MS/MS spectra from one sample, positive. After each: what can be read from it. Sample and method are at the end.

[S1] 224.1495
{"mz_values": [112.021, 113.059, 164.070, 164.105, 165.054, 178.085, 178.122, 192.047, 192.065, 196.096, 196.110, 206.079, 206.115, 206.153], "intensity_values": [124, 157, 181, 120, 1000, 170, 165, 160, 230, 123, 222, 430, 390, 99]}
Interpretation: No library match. No confident formula. RT 116 s.

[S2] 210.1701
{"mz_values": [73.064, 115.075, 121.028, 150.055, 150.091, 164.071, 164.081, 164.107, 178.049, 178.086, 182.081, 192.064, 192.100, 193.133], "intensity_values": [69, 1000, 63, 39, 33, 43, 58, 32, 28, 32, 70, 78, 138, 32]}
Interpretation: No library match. No confident formula. RT 119 s.

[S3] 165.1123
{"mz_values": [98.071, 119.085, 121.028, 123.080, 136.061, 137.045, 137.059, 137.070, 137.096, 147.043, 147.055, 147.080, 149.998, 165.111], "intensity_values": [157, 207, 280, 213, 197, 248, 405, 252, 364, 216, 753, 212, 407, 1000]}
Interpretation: The ion is C7H17O4+. This scan alone may not settle the call. RT 119 s.

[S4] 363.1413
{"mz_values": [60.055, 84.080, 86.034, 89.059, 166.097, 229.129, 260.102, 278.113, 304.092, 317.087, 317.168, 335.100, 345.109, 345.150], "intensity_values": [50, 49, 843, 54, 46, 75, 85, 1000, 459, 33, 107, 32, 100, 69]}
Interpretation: Tentative composition C12H28O10P+. This scan alone may not settle the call. RT 119 s.

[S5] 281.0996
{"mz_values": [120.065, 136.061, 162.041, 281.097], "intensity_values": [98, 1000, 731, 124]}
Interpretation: [M+H]+ of C10H12N6O4; best candidate, uncertain: 3-hydroxy-2-(7H-purin-6-ylcarbamoylamino)butanoic acid, CC(O)C(NC(=O)Nc1ncnc2nc[nH]c12)C(=O)O. Estimated probability 0.66. RT 124 s.
Possible structures for C10H12N6O4 [M+H]+ (probability): 3-hydroxy-2-(7H-purin-6-ylcarbamoylamino)butanoic acid, CC(O)C(NC(=O)Nc1ncnc2nc[nH]c12)C(=O)O, p=66% | not listed, p=34%
Peaks: m/z 120.065 C4H10NO3+ | m/z 136.061 C5H6N5+ | m/z 162.041 C6H4N5O+ | m/z 281.097 C10H13N6O4+ (precursor)

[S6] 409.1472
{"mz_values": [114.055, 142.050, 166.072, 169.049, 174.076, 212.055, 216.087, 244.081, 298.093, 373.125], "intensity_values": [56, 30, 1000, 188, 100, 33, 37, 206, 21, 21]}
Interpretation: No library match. Ranked ion formulas (unconfirmed): C16H21N6O7+ (score 0.57, explains 91%). The first would be C16H20N6O7 as [M+H]+. Under C16H21N6O7+: peaks explained: 169.049 C8H9O4+, 166.072 C6H8N5O+, 114.055 C5H8NO2+. RT 126 s.

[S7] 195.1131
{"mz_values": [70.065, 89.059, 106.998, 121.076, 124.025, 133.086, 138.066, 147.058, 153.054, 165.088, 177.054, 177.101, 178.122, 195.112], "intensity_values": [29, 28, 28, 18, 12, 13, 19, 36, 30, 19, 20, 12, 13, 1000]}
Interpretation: Likely formula C10H14N2O2 ([M+H]+, ion C10H15N2O2+). RT 127 s.

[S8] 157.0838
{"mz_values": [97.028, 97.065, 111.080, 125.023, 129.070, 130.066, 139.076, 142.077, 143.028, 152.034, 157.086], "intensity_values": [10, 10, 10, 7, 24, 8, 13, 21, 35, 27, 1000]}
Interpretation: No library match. No confident formula. Low-mass fragments fit 111.080 C7H11O+, 97.028 C5H5O2+. RT 128 s.

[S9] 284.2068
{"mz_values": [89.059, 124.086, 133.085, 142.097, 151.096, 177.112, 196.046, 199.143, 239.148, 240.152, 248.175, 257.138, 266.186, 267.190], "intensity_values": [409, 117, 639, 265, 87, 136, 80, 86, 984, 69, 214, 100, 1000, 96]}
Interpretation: Tentative composition C12H30NO6+. Estimated probability 0.65. RT 130 s.
Peaks: m/z 89.059 C4H9O2+ | m/z 133.085 C6H13O3+ | m/z 151.096 C6H15O4+ | m/z 239.148 C10H23O6+ (C2H7N lost)

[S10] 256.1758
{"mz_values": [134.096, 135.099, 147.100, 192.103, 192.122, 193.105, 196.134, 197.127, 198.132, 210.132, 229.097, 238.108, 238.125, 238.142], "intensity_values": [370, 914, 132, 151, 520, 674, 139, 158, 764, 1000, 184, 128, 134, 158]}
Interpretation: Tentative composition C10H26NO6+. This ion alone may not settle the call. RT 133 s.

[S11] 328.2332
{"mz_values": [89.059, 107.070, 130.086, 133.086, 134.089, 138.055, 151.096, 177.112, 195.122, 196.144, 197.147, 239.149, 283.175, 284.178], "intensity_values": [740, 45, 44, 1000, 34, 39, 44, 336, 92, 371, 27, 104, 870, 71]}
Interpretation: Likely formula C14H30O7 ([M+NH4]+, ion C14H34NO7+). Estimated probability 0.87. RT 134 s.
Possible structures for C14H30O7 [M+NH4]+ (probability): CCOCCOCCOCCOCCOCCOCCO, p=61% | not listed, p=39%
Peaks: m/z 89.059 C4H9O2+ | m/z 107.070 C4H11O3+ | m/z 133.086 C6H13O3+ | m/z 151.096 C6H15O4+ | m/z 177.112 C8H17O4+ | m/z 195.122 C8H19O5+ | m/z 239.149 C10H23O6+ (C4H11NO lost) | m/z 283.175 C12H27O7+ (C2H7N lost)

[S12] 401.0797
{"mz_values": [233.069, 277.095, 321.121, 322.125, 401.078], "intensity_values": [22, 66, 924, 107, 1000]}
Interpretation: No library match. No confident formula. Mass differences fit SO3 to 321.121. RT 135 s.

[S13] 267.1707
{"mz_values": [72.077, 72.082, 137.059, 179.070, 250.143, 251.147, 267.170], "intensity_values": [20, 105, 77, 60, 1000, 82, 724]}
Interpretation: [M+H]+ of C14H22N2O3; best candidate, uncertain: COc1cc(CCC(=O)NCCCCN)ccc1O. Class: Phenols. Estimated probability 0.70. RT 138 s.
Possible structures for C14H22N2O3 [M+H]+ (probability): COc1cc(CCC(=O)NCCCCN)ccc1O, p=70% | not listed, p=30%
Peaks: m/z 137.059 C8H9O2+ | m/z 179.070 C10H11O3+ (C4H12N2 lost) | m/z 250.143 C14H20NO3+ (NH3 lost) | m/z 267.170 C14H23N2O3+ (precursor)

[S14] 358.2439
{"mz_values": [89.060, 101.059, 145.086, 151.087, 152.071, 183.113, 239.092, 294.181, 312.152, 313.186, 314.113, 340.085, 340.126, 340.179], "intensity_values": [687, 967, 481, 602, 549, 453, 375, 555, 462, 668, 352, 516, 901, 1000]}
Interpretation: Tentative composition C15H36NO8+. This scan alone may not settle the call. RT 141 s.

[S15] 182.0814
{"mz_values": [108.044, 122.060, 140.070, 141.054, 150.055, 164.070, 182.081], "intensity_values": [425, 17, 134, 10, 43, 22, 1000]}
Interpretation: [M+H]+ of C9H11NO3; best candidate, uncertain: N-(4-hydroxy-3-methoxyphenyl)acetamide, COc1cc(NC(C)=O)ccc1O. Estimated probability 0.53. RT 145 s.
Possible structures for C9H11NO3 [M+H]+ (probability): N-(4-hydroxy-3-methoxyphenyl)acetamide, COc1cc(NC(C)=O)ccc1O, p=53% | N-(3-hydroxy-4-methoxyphenyl)acetamide, COc1ccc(NC(C)=O)cc1O, p=9% | not listed, p=38%
Peaks: m/z 108.044 C6H6NO+ (C3H6O2 lost) | m/z 140.070 C7H10NO2+ (C2H2O lost) | m/z 150.055 C8H8NO2+ (CH4O lost) | m/z 164.070 C9H10NO2+ (H2O lost) | m/z 182.081 C9H12NO3+ (precursor)

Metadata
Source given for the study: environmental samples
MS platform: LTQ Orbitrap Elite
Latitude and longitude as deposited: 32.55 N, 117.08 W
Method: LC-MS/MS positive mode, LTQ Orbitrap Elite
Material: seawater or river water
Extract: PPL solid-phase extraction
Setting: river water (Tijuana River)
Site: Tijuana River
Project: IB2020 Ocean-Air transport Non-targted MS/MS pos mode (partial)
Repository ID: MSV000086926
